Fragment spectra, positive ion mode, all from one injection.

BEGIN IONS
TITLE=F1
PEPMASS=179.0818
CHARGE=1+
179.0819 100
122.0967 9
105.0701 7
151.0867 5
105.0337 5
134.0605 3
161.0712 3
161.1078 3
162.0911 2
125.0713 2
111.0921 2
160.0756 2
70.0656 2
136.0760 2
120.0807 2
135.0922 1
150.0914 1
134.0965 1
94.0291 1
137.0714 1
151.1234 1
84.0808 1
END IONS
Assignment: Tentative composition C9H11N2O2+. tR 1.4 min.
Peak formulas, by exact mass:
179.0819 precursor
161.0712 C9H9N2O+ loss of H2O
151.0867 C8H11N2O+ loss of CO
137.0714 C7H9N2O+ loss of C2H2O
136.0760 C8H10NO+ loss of HNCO
135.0922 C8H11N2+ loss of CO2
134.0605 C8H8NO+ loss of CH3NO
125.0713 C6H9N2O+ loss of C3H2O
120.0807 C8H10N+ loss of CHNO2
105.0701 C8H9+ loss of CH2N2O2
105.0337 C7H5O+ loss of C2H6N2O
94.0291 C5H4NO+ loss of C4H7NO
70.0656 C4H8N+

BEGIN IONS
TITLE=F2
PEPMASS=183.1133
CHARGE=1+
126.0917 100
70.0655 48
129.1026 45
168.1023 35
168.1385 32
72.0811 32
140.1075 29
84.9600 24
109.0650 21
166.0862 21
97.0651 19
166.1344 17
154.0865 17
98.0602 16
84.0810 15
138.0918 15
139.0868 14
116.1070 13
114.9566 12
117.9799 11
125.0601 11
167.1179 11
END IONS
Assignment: Ion C9H15N2O2+, likely [M+H]+ of C9H14N2O2; structure open. tR 1.4 min.
Peak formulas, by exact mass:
166.0862 C9H12NO2+ loss of NH3
154.0865 C8H12NO2+ loss of CH3N
140.1075 C8H14NO+ loss of HNCO
139.0868 C7H11N2O+ loss of C2H4O
138.0918 C8H12NO+ loss of CH3NO
129.1026 C6H13N2O+ loss of C3H2O
126.0917 C7H12NO+ loss of C2H3NO
125.0601 C7H9O2+ loss of C2H6N2
116.1070 C6H14NO+ loss of C3HNO
109.0650 C7H9O+ loss of C2H6N2O
98.0602 C5H8NO+ loss of C4H7NO
97.0651 C6H9O+ loss of C3H6N2O
84.0810 C5H10N+ loss of C4H5NO2
72.0811 C4H10N+
70.0655 C4H8N+

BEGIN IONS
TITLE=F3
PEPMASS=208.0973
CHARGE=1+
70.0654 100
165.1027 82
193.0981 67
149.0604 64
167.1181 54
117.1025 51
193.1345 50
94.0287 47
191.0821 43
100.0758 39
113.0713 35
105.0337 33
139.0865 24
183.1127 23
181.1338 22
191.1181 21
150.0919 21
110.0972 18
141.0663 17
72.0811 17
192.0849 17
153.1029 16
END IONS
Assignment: Tentative composition C11H14NO3+. Another ion of the same compound would help confirm this. Much of the strong signal is not assigned to this ion. tR 1.4 min.

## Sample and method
Organism: Homo sapiens
Mass spectrometer: Q Exactive
Method: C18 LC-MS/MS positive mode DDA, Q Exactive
Treatment: hydrogen peroxide bleaching
Material: tooth crown (enamel and dentin)
Dataset: phase 3 300 human teeth samples
